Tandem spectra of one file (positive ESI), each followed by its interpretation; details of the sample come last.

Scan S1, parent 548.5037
57.0708:6(C4H9+) 71.0863:5(C5H11+) 85.1017:3 107.0495:69(C7H7O+) 149.0598:100(C9H9O2+) 163.1117:10(C11H15O+) 167.0704:50(C9H11O3+) 205.1226:5(C13H17O2+) 219.1745:3 419.3517:55 475.4150:22(C31H55O3+ loss of C4H11N)
Call: [M+NH4]+ of C35H62O3; probably Irganox 1076, CCCCCCCCCCCCCCCCCCOC(=O)CCc1cc(C(C)(C)C)c(O)c(C(C)(C)C)c1 or a near isomer. Confidence 0.73. Elutes at 33.4 min.
Candidates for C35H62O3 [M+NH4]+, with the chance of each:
  Irganox 1076, CCCCCCCCCCCCCCCCCCOC(=O)CCc1cc(C(C)(C)C)c(O)c(C(C)(C)C)c1 0.73
  octadecyl 3-(2,3-ditert-butyl-4-hydroxyphenyl)propanoate, CCCCCCCCCCCCCCCCCCOC(=O)CCc1ccc(O)c(C(C)(C)C)c1C(C)(C)C 0.05
  something else 0.22

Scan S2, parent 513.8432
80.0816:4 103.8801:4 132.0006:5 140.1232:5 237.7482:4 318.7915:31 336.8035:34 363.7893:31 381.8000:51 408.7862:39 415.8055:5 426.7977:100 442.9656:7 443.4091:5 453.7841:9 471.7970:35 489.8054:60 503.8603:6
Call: Reads as inorganic or metal-containing ion. Confidence 0.80. Elutes at 33.1 min.

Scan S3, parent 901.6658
69.0707:8(C5H9+) 71.0863:100(C5H11+) 83.0862:17(C6H11+) 85.1017:82(C6H13+) 97.1017:17(C7H13+) 99.1174:20(C7H15+) 111.1171:17(C8H15+) 113.1327:14(C8H17+) 125.1328:19(C9H17+) 127.1482:14(C9H19+) 141.1640:11(C10H21+) 169.0257:17 248.9925:83(C4H11O8P2+) 443.3621:8 712.8065:9 869.6382:18 883.6528:34 901.6653:85(precursor)
Call: Tentatively PGP-Me, COP(=O)(O)OCC(O)COP(=O)(O)OCC(COCCC(C)CCCC(C)CCCC(C)CCCC(C)C)OCCC(C)CCCC(C)CCCC(C)CCCC(C)C or a related isomer (C47H98O11P2, [M+H]+). Confidence 0.52. Elutes at 33.2 min.
Candidates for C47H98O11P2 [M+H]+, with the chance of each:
  PGP-Me, COP(=O)(O)OCC(O)COP(=O)(O)OCC(COCCC(C)CCCC(C)CCCC(C)CCCC(C)C)OCCC(C)CCCC(C)CCCC(C)CCCC(C)C 0.52
  something else 0.48

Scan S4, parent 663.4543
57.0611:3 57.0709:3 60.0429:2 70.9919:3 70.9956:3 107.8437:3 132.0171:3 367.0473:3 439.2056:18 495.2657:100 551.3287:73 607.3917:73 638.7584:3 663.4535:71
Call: [M+H]+ of C42H63O4P, probably Tris(2,4-di-tert-butylphenyl)phosphate, CC(C)(C)c1ccc(OP(=O)(Oc2ccc(C(C)(C)C)cc2C(C)(C)C)Oc2ccc(C(C)(C)C)cc2C(C)(C)C)c(C(C)(C)C)c1. Elutes at 33.4 min.

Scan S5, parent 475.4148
57.0709:11(C4H9+) 71.0864:4(C5H11+) 85.1017:5(C6H13+) 107.0495:100(C7H7O+) 121.0649:4(C8H9O+) 149.0597:93(C9H9O2+) 163.1119:19(C11H15O+) 167.0705:26(C9H11O3+) 205.1229:4(C13H17O2+) 325.8544:2 419.3536:4(C27H47O3+ loss of C4H8) 443.3131:2
Call: [M+H]+ of C31H54O3; probably octadecyl 3-(3-tert-butyl-4-hydroxyphenyl)propanoate, CCCCCCCCCCCCCCCCCCOC(=O)CCc1ccc(O)c(C(C)(C)C)c1 or a near isomer. Confidence 0.71. Elutes at 33.3 min.
Candidates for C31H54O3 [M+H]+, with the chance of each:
  octadecyl 3-(3-tert-butyl-4-hydroxyphenyl)propanoate, CCCCCCCCCCCCCCCCCCOC(=O)CCc1ccc(O)c(C(C)(C)C)c1 0.71
  tetradecyl 3-(3,5-ditert-butyl-4-hydroxyphenyl)propanoate, CCCCCCCCCCCCCCOC(=O)CCc1cc(C(C)(C)C)c(O)c(C(C)(C)C)c1 0.04
  something else 0.25

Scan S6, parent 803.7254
57.0708:83(C4H9+) 69.0707:11(C5H9+) 71.0863:100(C5H11+) 83.0862:11(C6H11+) 85.1018:74(C6H13+) 97.1017:18(C7H13+) 98.9846:10(H4O4P+) 99.1174:22(C7H15+) 111.1173:16(C8H15+) 113.1330:16(C8H17+) 125.1325:10(C9H17+) 127.1483:11(C9H19+) 141.1638:9(C10H21+) 155.1793:9(C11H23+) 173.0205:13 339.3618:10 453.3332:9 803.7245:46(precursor)
Call: Ion formula probably C48H100O6P+. Confidence 0.56. Elutes at 33.3 min.

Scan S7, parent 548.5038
57.0707:6(C4H9+) 71.0863:4(C5H11+) 85.1016:4 107.0495:73(C7H7O+) 149.0597:100(C9H9O2+) 163.1117:8(C11H15O+) 167.0703:50(C9H11O3+) 205.1218:5 219.1740:3 419.3516:55 475.4141:23
Call: [M+NH4]+ of C35H62O3; probably Irganox 1076, CCCCCCCCCCCCCCCCCCOC(=O)CCc1cc(C(C)(C)C)c(O)c(C(C)(C)C)c1 or a near isomer. Class: Fatty Acyls. Confidence 0.73. Elutes at 33.2 min.
Candidates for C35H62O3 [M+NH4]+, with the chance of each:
  Irganox 1076, CCCCCCCCCCCCCCCCCCOC(=O)CCc1cc(C(C)(C)C)c(O)c(C(C)(C)C)c1 0.73
  octadecyl 3-(2,3-ditert-butyl-4-hydroxyphenyl)propanoate, CCCCCCCCCCCCCCCCCCOC(=O)CCc1ccc(O)c(C(C)(C)C)c1C(C)(C)C 0.05
  something else 0.22

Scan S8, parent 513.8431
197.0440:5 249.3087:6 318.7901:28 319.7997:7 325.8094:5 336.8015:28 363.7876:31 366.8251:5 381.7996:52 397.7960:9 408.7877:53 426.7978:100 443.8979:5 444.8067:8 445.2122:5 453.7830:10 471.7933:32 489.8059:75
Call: Reads as inorganic or metal-containing ion. Confidence 0.80. Elutes at 33.2 min.

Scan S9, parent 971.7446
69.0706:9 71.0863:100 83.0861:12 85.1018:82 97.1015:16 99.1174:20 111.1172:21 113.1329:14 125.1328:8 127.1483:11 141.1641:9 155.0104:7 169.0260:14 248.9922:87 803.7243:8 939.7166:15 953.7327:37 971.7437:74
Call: Small ions: 141.1641 C10H21+, 127.1483 C9H19+, 125.1328 C9H17+, 113.1329 C8H17+, 111.1172 C8H15+, 99.1174 C7H15+, 97.1015 C7H13+, 85.1018 C6H13+, 83.0861 C6H11+, 71.0863 C5H11+, 69.0706 C5H9+. Elutes at 33.2 min.

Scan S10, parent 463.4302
69.0706:19(C5H9+) 70.9615:7 81.0706:100(C6H9+) 95.0859:22(C7H11+) 105.0702:7(C8H9+) 107.0858:7(C8H11+) 109.1012:19(C8H13+) 121.1010:26(C9H13+) 123.1166:9(C9H15+) 131.8729:6 135.1172:8(C10H15+) 137.1325:11(C10H17+) 149.1321:7(C11H17+) 175.1489:6(C13H19+) 177.1646:6(C13H21+) 317.1814:8 326.0324:7 463.4287:30(precursor)
Call: Ion formula probably C34H55+. Confidence 0.59. Elutes at 33.4 min.

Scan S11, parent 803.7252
57.0707:65(C4H9+) 69.0706:9(C5H9+) 71.0863:100(C5H11+) 83.0862:15(C6H11+) 85.1018:81(C6H13+) 97.1019:10(C7H13+) 98.9847:9(H4O4P+) 99.1172:29(C7H15+) 111.1173:14(C8H15+) 113.1327:16(C8H17+) 127.1482:13(C9H19+) 155.1796:11(C11H23+) 173.0214:10(C3H10O6P+) 339.3618:11 427.4527:8(C28H59O2+) 453.3339:16 712.7435:8 803.7252:49(precursor)
Call: Ion formula probably C48H100O6P+. Confidence 0.56. Elutes at 33.4 min.

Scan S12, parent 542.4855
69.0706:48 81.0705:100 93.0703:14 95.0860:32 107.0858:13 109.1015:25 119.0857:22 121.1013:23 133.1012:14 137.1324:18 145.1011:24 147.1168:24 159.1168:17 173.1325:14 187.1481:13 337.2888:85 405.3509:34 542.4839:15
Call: Small ions: 133.1012 C10H13+, 121.1013 C9H13+, 119.0857 C9H11+, 109.1015 C8H13+, 107.0858 C8H11+, 95.0860 C7H11+, 93.0703 C7H9+, 81.0705 C6H9+, 69.0706 C5H9+. Elutes at 33.4 min.

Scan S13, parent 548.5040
57.0707:6(C4H9+) 71.0862:5(C5H11+) 85.1015:4 107.0495:70(C7H7O+) 149.0597:100(C9H9O2+) 163.1115:10(C11H15O+) 167.0703:48(C9H11O3+) 205.1218:5 219.1740:3 419.3516:53 475.4144:22
Call: [M+NH4]+ of C35H62O3; probably Irganox 1076, CCCCCCCCCCCCCCCCCCOC(=O)CCc1cc(C(C)(C)C)c(O)c(C(C)(C)C)c1 or a near isomer. Confidence 0.73. Elutes at 33.3 min.
Candidates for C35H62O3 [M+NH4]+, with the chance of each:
  Irganox 1076, CCCCCCCCCCCCCCCCCCOC(=O)CCc1cc(C(C)(C)C)c(O)c(C(C)(C)C)c1 0.73
  octadecyl 3-(2,3-ditert-butyl-4-hydroxyphenyl)propanoate, CCCCCCCCCCCCCCCCCCOC(=O)CCc1ccc(O)c(C(C)(C)C)c1C(C)(C)C 0.05
  something else 0.22

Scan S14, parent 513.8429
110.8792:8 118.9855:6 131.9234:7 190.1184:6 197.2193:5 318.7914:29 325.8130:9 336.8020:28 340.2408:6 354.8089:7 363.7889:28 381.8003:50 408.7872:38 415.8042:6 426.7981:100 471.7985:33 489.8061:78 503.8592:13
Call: Reads as inorganic or metal-containing ion. Confidence 0.80. Elutes at 33.4 min.

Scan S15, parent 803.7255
57.0708:82(C4H9+) 69.0706:9(C5H9+) 71.0863:100(C5H11+) 83.0861:11(C6H11+) 85.1018:81(C6H13+) 97.1017:14(C7H13+) 98.9846:8(H4O4P+) 99.1173:26(C7H15+) 111.1171:15(C8H15+) 113.1328:14(C8H17+) 125.1330:8(C9H17+) 127.1483:10(C9H19+) 141.1639:10(C10H21+) 155.0101:8(C3H8O5P+) 173.0211:12(C3H10O6P+) 339.3631:9(C23H47O+) 453.3321:13 803.7230:44(precursor)
Call: Ion formula probably C48H100O6P+. Confidence 0.56. Elutes at 33.1 min.

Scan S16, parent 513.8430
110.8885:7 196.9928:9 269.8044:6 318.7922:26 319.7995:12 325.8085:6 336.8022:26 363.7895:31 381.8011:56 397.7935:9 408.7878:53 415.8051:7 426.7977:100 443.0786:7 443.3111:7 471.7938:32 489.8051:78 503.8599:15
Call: Reads as inorganic or metal-containing ion. Confidence 0.80. Elutes at 33.5 min.

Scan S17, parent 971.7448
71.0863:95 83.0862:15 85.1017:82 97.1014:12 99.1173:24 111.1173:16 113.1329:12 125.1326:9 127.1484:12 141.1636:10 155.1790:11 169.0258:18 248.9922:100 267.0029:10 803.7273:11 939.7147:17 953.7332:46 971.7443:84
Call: Small ions: 127.1484 C9H19+, 125.1326 C9H17+, 113.1329 C8H17+, 111.1173 C8H15+, 99.1173 C7H15+, 97.1014 C7H13+, 85.1017 C6H13+, 83.0862 C6H11+, 71.0863 C5H11+. Elutes at 33.1 min.

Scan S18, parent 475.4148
57.0707:8(C4H9+) 71.0863:6(C5H11+) 85.1019:4(C6H13+) 107.0495:100(C7H7O+) 121.0651:3 149.0597:85(C9H9O2+) 163.1117:13(C11H15O+) 167.0704:24(C9H11O3+) 205.1229:4(C13H17O2+) 394.8062:2 419.3538:4(C27H47O3+ loss of C4H8) 443.9792:2
Call: [M+H]+ of C31H54O3; probably octadecyl 3-(3-tert-butyl-4-hydroxyphenyl)propanoate, CCCCCCCCCCCCCCCCCCOC(=O)CCc1ccc(O)c(C(C)(C)C)c1 or a near isomer. Class: Fatty Acyls. Confidence 0.71. Elutes at 33.2 min.
Candidates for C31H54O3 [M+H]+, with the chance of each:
  octadecyl 3-(3-tert-butyl-4-hydroxyphenyl)propanoate, CCCCCCCCCCCCCCCCCCOC(=O)CCc1ccc(O)c(C(C)(C)C)c1 0.71
  tetradecyl 3-(3,5-ditert-butyl-4-hydroxyphenyl)propanoate, CCCCCCCCCCCCCCOC(=O)CCc1cc(C(C)(C)C)c(O)c(C(C)(C)C)c1 0.04
  something else 0.25

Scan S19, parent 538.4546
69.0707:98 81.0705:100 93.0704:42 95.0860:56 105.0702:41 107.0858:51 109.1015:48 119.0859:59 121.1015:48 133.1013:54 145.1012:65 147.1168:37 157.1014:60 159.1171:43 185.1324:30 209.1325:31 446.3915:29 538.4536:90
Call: Small ions: 159.1171 C12H15+, 157.1014 C12H13+, 133.1013 C10H13+, 121.1015 C9H13+, 119.0859 C9H11+, 109.1015 C8H13+, 107.0858 C8H11+, 105.0702 C8H9+, 95.0860 C7H11+, 93.0704 C7H9+, 81.0705 C6H9+, 69.0707 C5H9+. Elutes at 33.3 min.

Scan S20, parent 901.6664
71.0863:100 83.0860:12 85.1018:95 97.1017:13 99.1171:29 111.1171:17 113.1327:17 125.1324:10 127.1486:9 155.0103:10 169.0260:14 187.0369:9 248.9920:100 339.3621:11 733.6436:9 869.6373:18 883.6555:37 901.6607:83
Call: Small ions: 127.1486 C9H19+, 125.1324 C9H17+, 113.1327 C8H17+, 111.1171 C8H15+, 99.1171 C7H15+, 97.1017 C7H13+, 85.1018 C6H13+, 83.0860 C6H11+, 71.0863 C5H11+. Elutes at 33.4 min.

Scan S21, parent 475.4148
57.0708:10(C4H9+) 71.0863:6(C5H11+) 85.1017:4 107.0495:99(C7H7O+) 121.0643:3 149.0598:100(C9H9O2+) 163.1116:15(C11H15O+) 167.0703:29(C9H11O3+) 205.1219:5 419.3505:2 443.3189:2
Call: [M+H]+ of C31H54O3; probably octadecyl 3-(3-tert-butyl-4-hydroxyphenyl)propanoate, CCCCCCCCCCCCCCCCCCOC(=O)CCc1ccc(O)c(C(C)(C)C)c1 or a near isomer. Class: Fatty Acyls. Confidence 0.71. Elutes at 33.5 min.
Candidates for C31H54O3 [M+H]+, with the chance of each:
  octadecyl 3-(3-tert-butyl-4-hydroxyphenyl)propanoate, CCCCCCCCCCCCCCCCCCOC(=O)CCc1ccc(O)c(C(C)(C)C)c1 0.71
  tetradecyl 3-(3,5-ditert-butyl-4-hydroxyphenyl)propanoate, CCCCCCCCCCCCCCOC(=O)CCc1cc(C(C)(C)C)c(O)c(C(C)(C)C)c1 0.04
  something else 0.25

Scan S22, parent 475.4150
57.0708:9(C4H9+) 71.0863:4 85.1017:3 107.0495:100(C7H7O+) 121.0657:2 149.0598:94(C9H9O2+) 163.1115:13(C11H15O+) 167.0703:28(C9H11O3+) 205.1223:6(C13H17O2+) 419.3528:3
Call: [M+H]+ of C31H54O3; probably octadecyl 3-(3-tert-butyl-4-hydroxyphenyl)propanoate, CCCCCCCCCCCCCCCCCCOC(=O)CCc1ccc(O)c(C(C)(C)C)c1 or a near isomer. Confidence 0.71. Elutes at 33.1 min.
Candidates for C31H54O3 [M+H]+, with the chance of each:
  octadecyl 3-(3-tert-butyl-4-hydroxyphenyl)propanoate, CCCCCCCCCCCCCCCCCCOC(=O)CCc1ccc(O)c(C(C)(C)C)c1 0.71
  tetradecyl 3-(3,5-ditert-butyl-4-hydroxyphenyl)propanoate, CCCCCCCCCCCCCCOC(=O)CCc1cc(C(C)(C)C)c(O)c(C(C)(C)C)c1 0.04
  something else 0.25

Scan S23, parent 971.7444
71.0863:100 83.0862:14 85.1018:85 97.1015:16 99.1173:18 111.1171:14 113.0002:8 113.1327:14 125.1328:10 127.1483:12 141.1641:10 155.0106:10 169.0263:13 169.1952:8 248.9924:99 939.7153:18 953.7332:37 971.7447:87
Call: Small ions: 141.1641 C10H21+, 127.1483 C9H19+, 125.1328 C9H17+, 113.1327 C8H17+, 111.1171 C8H15+, 99.1173 C7H15+, 97.1015 C7H13+, 85.1018 C6H13+, 83.0862 C6H11+, 71.0863 C5H11+. Elutes at 33.3 min.

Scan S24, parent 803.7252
57.0708:79(C4H9+) 71.0863:100(C5H11+) 83.0861:14(C6H11+) 85.1018:85(C6H13+) 97.1017:17(C7H13+) 98.9847:10(H4O4P+) 99.1173:25(C7H15+) 111.1170:16(C8H15+) 113.1329:17(C8H17+) 125.1326:7(C9H17+) 127.1483:11(C9H19+) 141.1640:10(C10H21+) 155.0105:9(C3H8O5P+) 173.0213:10(C3H10O6P+) 197.2263:7(C14H29+) 339.3618:8 453.3329:13 803.7253:49(precursor)
Call: Ion formula probably C48H100O6P+. Confidence 0.56. Elutes at 33.2 min.

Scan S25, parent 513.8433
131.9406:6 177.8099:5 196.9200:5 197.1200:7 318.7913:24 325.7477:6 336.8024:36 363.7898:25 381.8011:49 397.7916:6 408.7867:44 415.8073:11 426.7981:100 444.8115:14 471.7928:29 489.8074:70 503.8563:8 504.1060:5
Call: Reads as inorganic or metal-containing ion. Confidence 0.80. Elutes at 33.0 min.

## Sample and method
Organism: Natronolimnobius baerhuensis
Acquired on: Q Exactive
Run details: material: archaeal cells, intact polar lipids; strain: JCM 12253
Data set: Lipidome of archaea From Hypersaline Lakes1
